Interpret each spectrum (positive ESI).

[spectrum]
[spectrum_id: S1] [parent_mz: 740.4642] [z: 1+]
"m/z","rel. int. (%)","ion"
"87.044","21","C4H7O2+"
"89.060","100","C4H9O2+ (*CCOCCO)"
"107.070","1",""
"117.091","3",""
"131.070","6","C6H11O3+"
"133.086","61","C6H13O3+ (*CCOCCOCCO)"
"175.097","3",""
"177.112","13","C8H17O4+ (*CCOCCOCCOCCO)"
"221.139","2",""
"283.176","1",""
"723.438","2",""
Interpretation: Likely HO-PEG16-OH, OCCOCCOCCOCCOCCOCCOCCOCCOCCOCCOCCOCCOCCOCCOCCOCCO (C32H66O17, [M+NH4]+). (p = 0.84). It comes off at 303 s.
Structure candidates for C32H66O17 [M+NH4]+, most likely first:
- HO-PEG16-OH, OCCOCCOCCOCCOCCOCCOCCOCCOCCOCCOCCOCCOCCOCCOCCOCCO: 84%
- not listed: 16%

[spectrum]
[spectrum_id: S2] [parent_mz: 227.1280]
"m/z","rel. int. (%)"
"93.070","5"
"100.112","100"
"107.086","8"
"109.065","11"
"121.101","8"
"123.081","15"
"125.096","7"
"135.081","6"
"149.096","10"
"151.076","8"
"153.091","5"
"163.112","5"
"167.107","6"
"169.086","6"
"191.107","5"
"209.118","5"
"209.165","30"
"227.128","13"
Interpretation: Likely formula C12H18O4 ([M+H]+, ion C12H19O4+). Some main peaks are unassigned, so the spectrum may be mixed. It comes off at 306 s.

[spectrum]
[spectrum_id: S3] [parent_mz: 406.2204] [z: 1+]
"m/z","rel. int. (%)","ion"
"87.044","3",""
"89.060","100","C4H9O2+"
"107.026","89","C4H8ClO+"
"109.065","3",""
"133.086","69","C6H13O3+"
"151.052","69","C6H12ClO2+"
"177.112","16","C8H17O4+"
"195.079","44","C8H16ClO3+"
"239.107","6",""
"257.117","3",""
"293.103","3",""
"301.142","3",""
"311.113","3",""
"345.168","3",""
"353.121","3",""
"388.182","3",""
"389.196","39",""
"406.221","16","C16H37ClNO8+ precursor"
Interpretation: [M+NH4]+ of C16H33ClO8; best candidate, uncertain: OCCOCCOCCOCCOCCOCCOCCOCCCl. (p = 0.68). It comes off at 308 s.
Structure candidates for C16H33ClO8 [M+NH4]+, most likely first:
- OCCOCCOCCOCCOCCOCCOCCOCCCl: 68%
- not listed: 32%

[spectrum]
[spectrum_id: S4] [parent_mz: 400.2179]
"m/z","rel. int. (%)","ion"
"101.060","21","C5H9O2+"
"117.055","100","C5H9O3+"
"133.086","8","C6H13O3+"
"161.081","9","C7H13O4+"
"273.149","7",""
"301.144","12",""
"305.139","7",""
"319.118","11",""
"319.155","13",""
"329.139","8",""
"337.129","9",""
"337.166","7",""
"347.112","7",""
"347.150","18",""
"365.123","14",""
"365.161","20",""
"383.134","7",""
"383.172","7",""
Interpretation: [M+NH4]+ of C16H30O10; a weak lead is COC(=O)COCCOCCOCCOCCOCCOCC(=O)OC or something close to it. Likely class: Carboxylic acids and derivatives. (p = 0.51). It comes off at 308 s.
Structure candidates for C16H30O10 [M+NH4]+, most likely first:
- COC(=O)COCCOCCOCCOCCOCCOCC(=O)OC: 7%
- O=C(O)CCOCCOCCOCCOCCOCCOCCC(=O)O: 7%
- not listed: 86%

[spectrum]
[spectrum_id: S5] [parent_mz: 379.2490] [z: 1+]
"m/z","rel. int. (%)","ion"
"80.055","13",""
"87.044","10","C4H7O2+"
"89.060","100",""
"102.068","15",""
"124.081","7",""
"133.086","59",""
"146.094","3",""
"155.099","7",""
"177.112","23",""
"199.127","6",""
"221.138","6",""
"255.138","3",""
"283.176","4",""
"315.160","4",""
"343.154","5",""
"347.123","3",""
"361.123","3",""
"361.167","6",""
Interpretation: Ion formula probably C22H35O5+. (p = 0.74). It comes off at 308 s.

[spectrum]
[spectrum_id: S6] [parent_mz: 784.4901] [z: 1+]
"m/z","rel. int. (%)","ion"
"87.044","21","C4H7O2+"
"89.060","100","C4H9O2+ (*CCOCCO)"
"113.060","1",""
"117.091","3",""
"131.070","5","C6H11O3+"
"133.086","62","C6H13O3+ (*CCOCCOCCO)"
"175.097","3",""
"177.112","12","C8H17O4+ (*CCOCCOCCOCCO)"
"221.139","2",""
Interpretation: Likely HO-PEG17-OH, OCCOCCOCCOCCOCCOCCOCCOCCOCCOCCOCCOCCOCCOCCOCCOCCOCCO (C34H70O18, [M+NH4]+). Likely class: Organooxygen compounds. (p = 0.87). It comes off at 309 s.
Structure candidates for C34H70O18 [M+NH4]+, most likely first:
- HO-PEG17-OH, OCCOCCOCCOCCOCCOCCOCCOCCOCCOCCOCCOCCOCCOCCOCCOCCOCCO: 87%
- not listed: 13%

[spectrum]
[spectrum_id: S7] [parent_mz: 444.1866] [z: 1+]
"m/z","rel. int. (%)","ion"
"89.060","53","C4H9O2+"
"101.060","36","C5H9O2+"
"133.086","33","C6H13O3+"
"299.128","32","C18H19O4+"
"303.123","40","C17H19O5+"
"317.139","37","C18H21O5+"
"331.118","39","C18H19O6+"
"345.133","47","C19H21O6+"
"345.170","32",""
"349.128","38","C18H21O7+"
"363.144","75","C19H23O7+"
"373.128","36","C20H21O7+"
"373.166","33",""
"381.155","45","C19H25O8+"
"391.139","80","C20H23O8+"
"391.177","45",""
"409.147","100",""
"427.158","36",""
Interpretation: Likely formula C20H26O10 ([M+NH4]+, ion C20H30NO10+). (p = 0.96). It comes off at 313 s.

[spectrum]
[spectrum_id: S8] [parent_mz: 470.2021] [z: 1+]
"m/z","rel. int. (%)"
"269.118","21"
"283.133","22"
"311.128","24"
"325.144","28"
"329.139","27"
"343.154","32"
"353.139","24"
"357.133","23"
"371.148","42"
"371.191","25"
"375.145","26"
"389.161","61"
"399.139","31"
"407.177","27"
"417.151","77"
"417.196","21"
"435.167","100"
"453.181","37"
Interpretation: Likely formula C22H28O10 ([M+NH4]+, ion C22H32NO10+). It comes off at 313 s.

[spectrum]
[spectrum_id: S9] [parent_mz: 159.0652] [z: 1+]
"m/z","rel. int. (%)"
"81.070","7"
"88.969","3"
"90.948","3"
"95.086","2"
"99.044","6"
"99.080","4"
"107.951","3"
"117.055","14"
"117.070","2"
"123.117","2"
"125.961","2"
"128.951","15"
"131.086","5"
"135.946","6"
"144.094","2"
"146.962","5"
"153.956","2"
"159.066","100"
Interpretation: Likely formula C7H10O4 ([M+H]+, ion C7H11O4+). It comes off at 315 s.

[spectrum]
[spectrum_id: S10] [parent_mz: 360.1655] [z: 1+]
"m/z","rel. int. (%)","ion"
"147.080","2",""
"149.023","14","C8H5O3+"
"165.091","2",""
"193.050","21","C10H9O4+"
"205.122","2",""
"233.117","3",""
"237.076","15",""
"249.149","2",""
"251.128","4",""
"255.086","27","C12H15O6+"
"265.107","2",""
"279.123","3",""
"281.102","100","C14H17O6+"
"293.102","2",""
"297.133","2",""
"307.118","2",""
"325.128","4",""
"343.139","3",""
Interpretation: [M+NH4]+ of C16H22O8; a weak lead is bis[2-(2-hydroxyethoxy)ethyl] benzene-1,3-dicarboxylate, O=C(OCCOCCO)c1cccc(C(=O)OCCOCCO)c1 or something close to it. Likely class: Benzene and substituted derivatives. (p = 0.50). It comes off at 317 s.
Structure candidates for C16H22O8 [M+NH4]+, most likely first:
- bis[2-(2-hydroxyethoxy)ethyl] benzene-1,4-dicarboxylate, O=C(OCCOCCO)c1ccc(C(=O)OCCOCCO)cc1: 10%
- bis[2-(2-hydroxyethoxy)ethyl] benzene-1,3-dicarboxylate, O=C(OCCOCCO)c1cccc(C(=O)OCCOCCO)c1: 9%
- not listed: 81%

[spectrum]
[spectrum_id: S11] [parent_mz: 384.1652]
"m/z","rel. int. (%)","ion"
"229.123","24","C15H17O2+"
"243.138","22","C16H19O2+"
"257.118","24","C16H17O3+"
"257.154","24","C17H21O2+"
"275.128","33","C16H19O4+"
"285.149","41",""
"289.107","23","C16H17O5+"
"303.123","53","C17H19O5+"
"303.159","52",""
"313.144","25",""
"321.134","52","C17H21O6+"
"321.170","23",""
"331.118","40","C18H19O6+"
"331.155","66",""
"349.128","90","C18H21O7+"
"349.166","100",""
"367.139","73","C18H23O8+"
"367.177","45",""
Interpretation: Likely formula C18H22O8 ([M+NH4]+, ion C18H26NO8+). (p = 0.96). It comes off at 320 s.

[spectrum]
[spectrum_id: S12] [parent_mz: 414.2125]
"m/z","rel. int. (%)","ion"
"87.044","39","C4H7O2+"
"273.112","23",""
"287.128","33","C17H19O4+"
"301.107","26","C17H17O5+"
"305.139","30","C17H21O5+"
"315.123","30","C18H19O5+"
"315.159","35","C19H23O4+"
"319.118","33","C17H19O6+"
"333.133","59","C18H21O6+"
"333.170","37","C19H25O5+"
"337.129","24","C17H21O7+"
"343.154","27","C20H23O5+"
"351.144","46","C18H23O7+"
"361.128","49",""
"361.165","57","C20H25O6+"
"379.139","100",""
"379.177","53",""
"397.146","52",""
Interpretation: Likely formula C20H28O8 ([M+NH4]+, ion C20H32NO8+). (p = 0.98). It comes off at 320 s.

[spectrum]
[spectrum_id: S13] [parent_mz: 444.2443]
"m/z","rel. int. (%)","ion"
"101.060","5","C5H9O2+"
"117.055","100","C5H9O3+"
"161.081","11","C7H13O4+"
"299.128","4",""
"303.123","4",""
"317.139","5",""
"331.118","5",""
"345.133","6",""
"349.129","5",""
"363.144","8",""
"373.124","4",""
"373.168","4",""
"377.124","4",""
"381.155","5",""
"391.139","8",""
"391.177","5",""
"409.147","13",""
"444.242","4","C18H38NO11+ precursor"
Interpretation: [M+NH4]+ of C18H34O11; a weak lead is COC(=O)COCCOCCOCCOCCOCCOCCOCC(=O)OC or something close to it. (p = 0.52). It comes off at 321 s.
Structure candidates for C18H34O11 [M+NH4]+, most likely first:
- COC(=O)COCCOCCOCCOCCOCCOCCOCC(=O)OC: 34%
- O=C(O)CCOCCOCCOCCOCCOCCOCCOCCC(=O)O: 4%
- not listed: 62%

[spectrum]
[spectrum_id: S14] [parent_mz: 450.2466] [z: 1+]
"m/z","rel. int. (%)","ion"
"89.060","100","C4H9O2+ (*CCOCCO)"
"95.049","14","C6H7O+"
"107.026","82","C4H8ClO+ (*CCOCCCl)"
"109.065","14","C7H9O+"
"133.086","62","C6H13O3+ (*CCOCCOCCO)"
"147.080","12","C10H11O+"
"151.052","55","C6H12ClO2+ (*CCOCCOCCCl)"
"155.070","12","C8H11O3+"
"169.087","17","C9H13O3+"
"177.113","18","C8H17O4+ (*CCOCCOCCOCCO)"
"195.079","28","C8H16ClO3+ (*CCOCCOCCOCCCl)"
"387.145","13",""
"397.165","19",""
"415.128","15",""
"415.184","24",""
"432.166","13",""
"433.151","17",""
"433.220","26","C18H38ClO9+"
Interpretation: Likely OCCOCCOCCOCCOCCOCCOCCOCCOCCCl (C18H37ClO9, [M+NH4]+). Likely class: Organooxygen compounds. (p = 0.71). It comes off at 321 s.
Structure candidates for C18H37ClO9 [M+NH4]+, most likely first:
- OCCOCCOCCOCCOCCOCCOCCOCCOCCCl: 71%
- not listed: 29%

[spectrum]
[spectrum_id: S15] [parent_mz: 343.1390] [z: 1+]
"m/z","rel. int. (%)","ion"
"89.060","17","C4H9O2+"
"107.086","9","C8H11+"
"149.024","47","C8H5O3+"
"163.075","10","C10H11O2+"
"191.107","10","C12H15O2+"
"193.050","52","C10H9O4+"
"201.091","9","C13H13O2+"
"219.101","14","C13H15O3+"
"233.117","13","C14H17O3+"
"247.097","12","C14H15O4+"
"255.087","21","C12H15O6+"
"261.112","9","C15H17O4+"
"265.105","10",""
"279.122","11","C15H19O5+"
"281.102","100","C14H17O6+"
"308.120","12",""
"308.157","11",""
"326.131","12",""
Interpretation: [M+H]+ of C16H22O8; a weak lead is bis[2-(2-hydroxyethoxy)ethyl] benzene-1,4-dicarboxylate, O=C(OCCOCCO)c1ccc(C(=O)OCCOCCO)cc1 or something close to it. (p = 0.51). It comes off at 323 s.

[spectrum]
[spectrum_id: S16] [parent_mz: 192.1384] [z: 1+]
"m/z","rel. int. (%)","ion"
"91.054","2",""
"94.065","2",""
"100.076","6","C5H10NO+ (*C(=O)N(CC)CC)"
"104.050","1",""
"109.065","3",""
"119.049","100","C8H7O+ (*C(=O)c1cccc(C)c1)"
"132.081","12","C9H10N+"
"146.096","4",""
"160.076","38",""
"174.091","6",""
"192.138","82","C12H18NO+ precursor"
Interpretation: Likely DEET, CCN(CC)C(=O)c1cccc(C)c1 (C12H17NO, [M+H]+). (p = 0.90). It comes off at 325 s.
Structure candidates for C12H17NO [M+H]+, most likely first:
- DEET, CCN(CC)C(=O)c1cccc(C)c1: 90%
- not listed: 10%

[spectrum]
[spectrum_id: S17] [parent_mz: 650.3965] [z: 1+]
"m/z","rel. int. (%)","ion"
"87.044","100","C4H7O2+"
"89.060","34","C4H9O2+"
"95.049","1",""
"99.044","1",""
"103.039","5","C4H7O3+"
"117.055","9","C5H9O3+"
"117.091","1",""
"131.071","5","C6H11O3+"
"133.086","20","C6H13O3+"
"155.070","1",""
"161.081","1",""
"175.097","1",""
"177.112","4","C8H17O4+"
"219.123","3",""
"221.138","1",""
Interpretation: Likely CC(=O)OCCOCCOCCOCCOCCOCCOCCOCCOCCOCCOCCOCCOCCO (C28H56O15, [M+NH4]+). Likely class: Carboxylic acids and derivatives. (p = 0.74). It comes off at 328 s.
Structure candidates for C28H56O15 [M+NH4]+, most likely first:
- CC(=O)OCCOCCOCCOCCOCCOCCOCCOCCOCCOCCOCCOCCOCCO: 74%
- not listed: 26%

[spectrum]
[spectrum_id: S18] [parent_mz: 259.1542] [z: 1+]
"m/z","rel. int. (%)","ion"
"93.070","17","C7H9+"
"95.086","17","C7H11+"
"111.044","24","C6H7O2+"
"121.065","28","C8H9O+"
"121.101","19","C9H13+"
"125.060","25","C7H9O2+"
"139.076","23","C8H11O2+"
"149.060","17",""
"149.096","17","C10H13O+"
"153.055","51",""
"155.071","100","C8H11O3+"
"163.112","18","C11H15O+"
"169.086","25","C9H13O3+"
"173.081","48","C8H13O4+"
"181.086","27","C10H13O3+"
"191.107","22","C12H15O2+"
"209.081","20",""
"259.155","51","C13H23O5+ precursor"
Interpretation: Ion formula probably C13H23O5+. (p = 0.59). It comes off at 335 s.
Structure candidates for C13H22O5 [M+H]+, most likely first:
- CC(C)OC1CCC2OC(C(O)CO)C=CC2O1: 20%
- Phomolide H, CCCC1CC(O)C(O)C=CC(OC)CC(=O)O1: 6%
- CCOC(=O)C(C)=CC1(C)OC(C)C(C)(O)C1O: 4%
- not listed: 70%

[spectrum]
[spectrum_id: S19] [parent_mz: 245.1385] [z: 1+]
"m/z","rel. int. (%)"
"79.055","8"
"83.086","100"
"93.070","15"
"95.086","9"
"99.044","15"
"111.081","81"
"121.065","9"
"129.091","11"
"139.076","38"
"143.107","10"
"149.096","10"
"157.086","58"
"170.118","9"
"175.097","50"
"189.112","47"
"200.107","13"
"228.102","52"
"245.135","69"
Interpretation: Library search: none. Formula candidates: C12H21O5+ (85% of fragment height). If right, neutral C12H20O5, [M+H]+. Under C12H21O5+: fragments: 189.112 C9H17O4+, 175.097 C8H15O4+, 157.086 C8H13O3+, 149.096 C10H13O+, 143.107 C8H15O2+, 139.076 C8H11O2+, 129.091 C7H13O2+, 121.065 C8H9O+, 111.081 C7H11O+, 99.044 C5H7O2+, 95.086 C7H11+, 93.070 C7H9+, 83.086 C6H11+, 79.055 C6H7+. Precursor loses C6H10O5 to 83.086. It comes off at 340 s.

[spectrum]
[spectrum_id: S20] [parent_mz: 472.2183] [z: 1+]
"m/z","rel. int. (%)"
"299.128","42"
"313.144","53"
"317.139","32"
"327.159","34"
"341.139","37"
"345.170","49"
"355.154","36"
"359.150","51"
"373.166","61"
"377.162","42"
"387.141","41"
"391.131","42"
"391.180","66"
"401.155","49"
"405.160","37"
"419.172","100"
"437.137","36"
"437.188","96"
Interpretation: The ion is C22H34NO10+. It comes off at 343 s.

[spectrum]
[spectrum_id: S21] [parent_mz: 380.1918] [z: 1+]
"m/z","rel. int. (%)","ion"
"83.049","3",""
"101.060","3",""
"111.044","7","C6H7O2+"
"129.055","3",""
"155.070","25","C8H11O3+"
"173.081","100","C8H13O4+ (*CCOC(=O)CCCCC(=O)O)"
"199.096","2",""
"217.107","34","C10H17O5+ (*CCOCCOC(=O)CCCCC(=O)O)"
"345.155","25","C16H25O8+"
Interpretation: Likely O=C(O)CCCCC(=O)OCCOCCOC(=O)CCCCC(=O)O (C16H26O9, [M+NH4]+). (p = 0.79). It comes off at 345 s.
Structure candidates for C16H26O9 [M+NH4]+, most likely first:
- O=C(O)CCCCC(=O)OCCOCCOC(=O)CCCCC(=O)O: 79%
- not listed: 21%

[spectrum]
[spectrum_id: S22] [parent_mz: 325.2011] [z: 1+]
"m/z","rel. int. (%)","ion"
"99.081","24","C6H11O+"
"107.086","35","C8H11+"
"135.081","23","C9H11O+"
"145.101","25","C11H13+"
"147.080","23","C10H11O+"
"159.117","27","C12H15+"
"163.112","25","C11H15O+"
"165.091","33","C10H13O2+"
"187.112","41",""
"203.143","50","C14H19O+"
"205.122","100","C13H17O2+"
"215.107","21",""
"233.117","65",""
"249.148","35","C15H21O3+"
"251.128","56","C14H19O4+"
"289.144","24",""
"307.154","68",""
"308.154","21",""
Interpretation: Likely formula C18H28O5 ([M+H]+, ion C18H29O5+). (p = 0.85). It comes off at 348 s.

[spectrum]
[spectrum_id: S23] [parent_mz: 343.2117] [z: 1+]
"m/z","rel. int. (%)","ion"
"83.086","25","C6H11+"
"99.081","25","C6H11O+"
"107.086","27","C8H11+"
"135.081","21","C9H11O+"
"159.117","24","C12H15+"
"165.091","38","C10H13O2+"
"187.112","36","C13H15O+"
"203.143","53",""
"205.122","100",""
"215.107","21",""
"221.154","26","C14H21O2+"
"233.117","78",""
"249.149","48","C15H21O3+"
"251.128","80",""
"267.160","47","C15H23O4+"
"289.180","25","C18H25O3+"
"307.191","27","C18H27O4+"
"325.201","23","C18H29O5+"
Interpretation: Ion formula probably C18H31O6+. (p = 0.81). It comes off at 349 s.

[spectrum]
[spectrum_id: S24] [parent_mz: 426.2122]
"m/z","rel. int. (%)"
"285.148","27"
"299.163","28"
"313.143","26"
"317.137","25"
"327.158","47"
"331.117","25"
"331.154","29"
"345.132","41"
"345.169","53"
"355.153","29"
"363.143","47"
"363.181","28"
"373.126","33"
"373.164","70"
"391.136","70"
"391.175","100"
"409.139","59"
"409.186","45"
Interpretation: Likely formula C21H28O8 ([M+NH4]+, ion C21H32NO8+). It comes off at 349 s.

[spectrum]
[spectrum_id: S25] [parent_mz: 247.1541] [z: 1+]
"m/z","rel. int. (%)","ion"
"83.049","2",""
"85.029","6","C4H5O2+"
"87.044","2",""
"91.039","2",""
"101.060","4",""
"111.044","9","C6H7O2+"
"113.060","100","C6H9O2+"
"115.076","8","C6H11O2+"
"129.055","5","C6H9O3+"
"131.070","74","C6H11O3+"
"143.070","7","C7H11O3+"
"161.081","8","C7H13O4+"
"171.102","4","C9H15O3+"
"189.112","11","C9H17O4+"
"201.092","4",""
"219.103","2",""
"229.085","3",""
"229.122","2",""
Interpretation: Likely formula C12H22O5 ([M+H]+, ion C12H23O5+). (p = 0.89). It comes off at 350 s.

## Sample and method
Source given for the study: environmental samples
MS platform: Q Exactive
Study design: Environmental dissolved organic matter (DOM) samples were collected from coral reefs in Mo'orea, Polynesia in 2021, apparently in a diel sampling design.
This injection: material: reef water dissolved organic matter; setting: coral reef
Dataset: Moorea2021 Diel PearlJam Recharge
